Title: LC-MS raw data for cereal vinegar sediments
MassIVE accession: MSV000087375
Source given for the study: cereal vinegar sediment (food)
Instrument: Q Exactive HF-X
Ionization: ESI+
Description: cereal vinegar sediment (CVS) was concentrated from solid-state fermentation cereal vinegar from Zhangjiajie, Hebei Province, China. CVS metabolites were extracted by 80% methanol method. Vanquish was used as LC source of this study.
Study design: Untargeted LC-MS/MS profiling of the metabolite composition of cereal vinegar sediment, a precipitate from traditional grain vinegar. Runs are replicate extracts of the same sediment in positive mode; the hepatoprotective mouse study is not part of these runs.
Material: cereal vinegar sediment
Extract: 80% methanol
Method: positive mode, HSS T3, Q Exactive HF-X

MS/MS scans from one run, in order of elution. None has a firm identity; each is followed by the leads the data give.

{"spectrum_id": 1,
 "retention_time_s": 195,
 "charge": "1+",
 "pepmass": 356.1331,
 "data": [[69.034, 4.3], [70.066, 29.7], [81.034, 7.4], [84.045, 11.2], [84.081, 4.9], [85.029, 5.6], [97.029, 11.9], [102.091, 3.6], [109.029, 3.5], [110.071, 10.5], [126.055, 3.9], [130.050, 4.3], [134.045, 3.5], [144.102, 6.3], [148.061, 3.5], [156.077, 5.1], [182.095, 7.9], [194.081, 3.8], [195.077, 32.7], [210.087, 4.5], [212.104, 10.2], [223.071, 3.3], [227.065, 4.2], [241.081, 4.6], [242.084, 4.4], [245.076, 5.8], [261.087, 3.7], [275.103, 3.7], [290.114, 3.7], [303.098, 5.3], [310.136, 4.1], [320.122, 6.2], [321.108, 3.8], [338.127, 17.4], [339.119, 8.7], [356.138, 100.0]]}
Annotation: Neutral losses: C6H10O5 to 194.081. Small ions: 144.102 C7H14NO2+, 126.055 C6H8NO2+, 110.071 C5H8N3+, 109.029 C6H5O2+, 102.091 C5H12NO+, 97.029 C5H5O2+, 85.029 C4H5O2+, 84.081 C5H10N+, 84.045 C4H6NO+, 81.034 C5H5O+, 70.066 C4H8N+, 69.034 C4H5O+. No confident formula. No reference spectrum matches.

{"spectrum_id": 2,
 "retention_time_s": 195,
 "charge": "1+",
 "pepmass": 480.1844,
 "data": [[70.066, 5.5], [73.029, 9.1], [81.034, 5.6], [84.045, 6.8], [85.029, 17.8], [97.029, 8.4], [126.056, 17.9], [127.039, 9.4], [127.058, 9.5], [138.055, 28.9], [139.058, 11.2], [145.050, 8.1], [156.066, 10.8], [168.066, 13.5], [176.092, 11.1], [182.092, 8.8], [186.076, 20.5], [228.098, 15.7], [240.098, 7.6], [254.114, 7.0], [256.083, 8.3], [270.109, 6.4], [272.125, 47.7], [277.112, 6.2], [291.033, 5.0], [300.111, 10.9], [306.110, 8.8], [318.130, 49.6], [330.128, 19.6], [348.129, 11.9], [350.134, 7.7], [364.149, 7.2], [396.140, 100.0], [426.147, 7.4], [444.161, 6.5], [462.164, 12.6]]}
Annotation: Ion formula probably C18H30N3O12+.
Assigned peaks: m/z 70.066 C4H8N+ | m/z 73.029 C3H5O2+ | m/z 81.034 C5H5O+ | m/z 84.045 C4H6NO+ | m/z 85.029 C4H5O2+ | m/z 97.029 C5H5O2+ | m/z 126.056 C6H8NO2+ | m/z 127.039 C6H7O3+ | m/z 138.055 C7H8NO2+ | m/z 145.050 C6H9O4+ | m/z 156.066 C7H10NO3+ | m/z 168.066 C8H10NO3+ | m/z 176.092 C7H14NO4+ | m/z 182.092 C8H12N3O2+ | m/z 186.076 C8H12NO4+ | m/z 254.114 C11H16N3O4+ | m/z 256.083 C11H14NO6+ | m/z 270.109 C11H16N3O5+ | m/z 272.125 C11H18N3O5+ | m/z 291.033 C5H11N2O12+ | m/z 318.130 C12H20N3O7+ | m/z 348.129 C14H22NO9+ | m/z 396.140 C14H24N2O11+•

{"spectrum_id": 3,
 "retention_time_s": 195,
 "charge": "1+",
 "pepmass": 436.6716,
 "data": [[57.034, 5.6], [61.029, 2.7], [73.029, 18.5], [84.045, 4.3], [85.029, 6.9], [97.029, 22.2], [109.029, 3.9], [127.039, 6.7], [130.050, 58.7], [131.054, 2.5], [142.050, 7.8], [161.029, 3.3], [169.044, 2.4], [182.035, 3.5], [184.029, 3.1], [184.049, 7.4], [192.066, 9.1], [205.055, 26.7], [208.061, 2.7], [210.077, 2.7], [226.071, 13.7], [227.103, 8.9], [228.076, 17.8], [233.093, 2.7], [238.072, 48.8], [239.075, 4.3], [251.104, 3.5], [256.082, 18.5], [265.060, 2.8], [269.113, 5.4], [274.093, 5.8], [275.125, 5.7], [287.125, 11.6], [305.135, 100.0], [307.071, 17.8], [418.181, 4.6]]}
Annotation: Small ions: 142.050 C6H8NO3+, 130.050 C5H8NO3+, 127.039 C6H7O3+, 97.029 C5H5O2+, 85.029 C4H5O2+, 73.029 C3H5O2+, 57.034 C3H5O+. No confident formula. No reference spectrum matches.

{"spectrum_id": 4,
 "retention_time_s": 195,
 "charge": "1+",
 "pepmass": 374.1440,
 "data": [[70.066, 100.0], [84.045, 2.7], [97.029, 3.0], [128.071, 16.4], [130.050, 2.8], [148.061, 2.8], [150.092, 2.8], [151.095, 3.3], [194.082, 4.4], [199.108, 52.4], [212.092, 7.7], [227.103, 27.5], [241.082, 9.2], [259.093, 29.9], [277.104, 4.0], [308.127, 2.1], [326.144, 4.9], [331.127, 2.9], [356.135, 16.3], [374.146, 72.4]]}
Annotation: Neutral losses: H2O to 356.135. Small ions: 128.071 C6H10NO2+, 70.066 C4H8N+. No confident formula. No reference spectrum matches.

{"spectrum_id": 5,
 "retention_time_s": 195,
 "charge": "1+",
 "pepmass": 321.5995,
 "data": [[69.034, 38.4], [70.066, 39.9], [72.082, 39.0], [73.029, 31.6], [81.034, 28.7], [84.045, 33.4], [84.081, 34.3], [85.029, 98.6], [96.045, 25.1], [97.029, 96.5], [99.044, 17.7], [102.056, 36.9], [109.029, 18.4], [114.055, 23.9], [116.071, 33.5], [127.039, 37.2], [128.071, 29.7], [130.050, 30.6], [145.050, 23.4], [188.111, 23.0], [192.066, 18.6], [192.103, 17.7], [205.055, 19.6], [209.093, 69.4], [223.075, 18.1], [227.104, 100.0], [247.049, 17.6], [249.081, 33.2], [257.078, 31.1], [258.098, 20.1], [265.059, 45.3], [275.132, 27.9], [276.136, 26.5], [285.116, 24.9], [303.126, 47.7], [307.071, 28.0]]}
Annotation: Small ions: 116.071 C5H10NO2+, 114.055 C5H8NO2+, 109.029 C6H5O2+, 102.056 C4H8NO2+, 99.044 C5H7O2+, 97.029 C5H5O2+, 96.045 C5H6NO+, 85.029 C4H5O2+, 84.081 C5H10N+, 84.045 C4H6NO+, 81.034 C5H5O+, 73.029 C3H5O2+, 72.082 C4H10N+, 70.066 C4H8N+, 69.034 C4H5O+. No confident formula. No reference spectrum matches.

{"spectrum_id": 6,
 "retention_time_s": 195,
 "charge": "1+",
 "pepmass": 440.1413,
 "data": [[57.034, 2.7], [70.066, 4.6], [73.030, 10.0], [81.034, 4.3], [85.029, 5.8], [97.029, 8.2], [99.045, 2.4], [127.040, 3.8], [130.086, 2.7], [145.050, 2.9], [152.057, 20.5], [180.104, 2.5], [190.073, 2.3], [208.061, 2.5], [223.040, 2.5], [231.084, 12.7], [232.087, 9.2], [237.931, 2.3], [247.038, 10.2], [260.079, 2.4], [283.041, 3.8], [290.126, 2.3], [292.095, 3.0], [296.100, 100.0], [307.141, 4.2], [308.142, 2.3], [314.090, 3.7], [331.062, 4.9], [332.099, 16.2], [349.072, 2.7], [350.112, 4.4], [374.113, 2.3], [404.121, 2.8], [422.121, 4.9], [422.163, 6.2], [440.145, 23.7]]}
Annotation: Small ions: 97.029 C5H5O2+, 85.029 C4H5O2+. No confident formula. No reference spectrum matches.

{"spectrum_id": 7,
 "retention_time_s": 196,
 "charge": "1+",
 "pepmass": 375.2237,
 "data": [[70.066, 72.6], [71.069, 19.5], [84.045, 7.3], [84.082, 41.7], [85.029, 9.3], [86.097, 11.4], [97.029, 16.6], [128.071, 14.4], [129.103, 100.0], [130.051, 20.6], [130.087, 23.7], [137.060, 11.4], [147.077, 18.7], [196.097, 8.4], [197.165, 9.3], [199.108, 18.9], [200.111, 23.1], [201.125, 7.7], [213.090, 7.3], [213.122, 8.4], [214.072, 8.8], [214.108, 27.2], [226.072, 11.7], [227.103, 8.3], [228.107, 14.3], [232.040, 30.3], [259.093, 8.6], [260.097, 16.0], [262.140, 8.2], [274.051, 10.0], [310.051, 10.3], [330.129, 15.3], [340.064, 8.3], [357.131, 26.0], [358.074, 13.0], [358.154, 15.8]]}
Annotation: Small ions: 147.077 C5H11N2O3+, 130.087 C6H12NO2+, 130.051 C5H8NO3+, 129.103 C6H13N2O+, 128.071 C6H10NO2+, 97.029 C5H5O2+, 86.097 C5H12N+, 85.029 C4H5O2+, 84.082 C5H10N+, 84.045 C4H6NO+, 70.066 C4H8N+. Ranked ion formulas (unconfirmed): C16H31N4O6+, score 0.16. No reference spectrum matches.

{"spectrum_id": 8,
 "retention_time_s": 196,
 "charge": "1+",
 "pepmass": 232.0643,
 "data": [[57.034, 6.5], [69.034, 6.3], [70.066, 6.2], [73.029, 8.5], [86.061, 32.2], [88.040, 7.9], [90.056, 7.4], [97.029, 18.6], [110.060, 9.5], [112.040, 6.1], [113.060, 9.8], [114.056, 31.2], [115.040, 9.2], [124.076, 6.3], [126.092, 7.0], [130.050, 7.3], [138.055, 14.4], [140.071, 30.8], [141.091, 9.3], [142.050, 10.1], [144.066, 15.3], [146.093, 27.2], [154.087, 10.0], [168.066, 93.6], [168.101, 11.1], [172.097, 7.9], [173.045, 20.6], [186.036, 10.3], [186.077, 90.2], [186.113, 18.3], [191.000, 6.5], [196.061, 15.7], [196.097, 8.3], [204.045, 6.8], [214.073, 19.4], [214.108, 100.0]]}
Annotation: Small ions: 172.097 C8H14NO3+, 168.066 C8H10NO3+, 154.087 C8H12NO2+, 144.066 C6H10NO3+, 142.050 C6H8NO3+, 141.091 C8H13O2+, 140.071 C7H10NO2+, 138.055 C7H8NO2+, 130.050 C5H8NO3+, 126.092 C7H12NO+, 124.076 C7H10NO+, 115.040 C5H7O3+, 114.056 C5H8NO2+, 113.060 C6H9O2+, 112.040 C5H6NO2+, 110.060 C6H8NO+, 97.029 C5H5O2+, 90.056 C3H8NO2+, 88.040 C3H6NO2+, 86.061 C4H8NO+, 73.029 C3H5O2+, 70.066 C4H8N+, 69.034 C4H5O+. No confident formula. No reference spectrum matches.
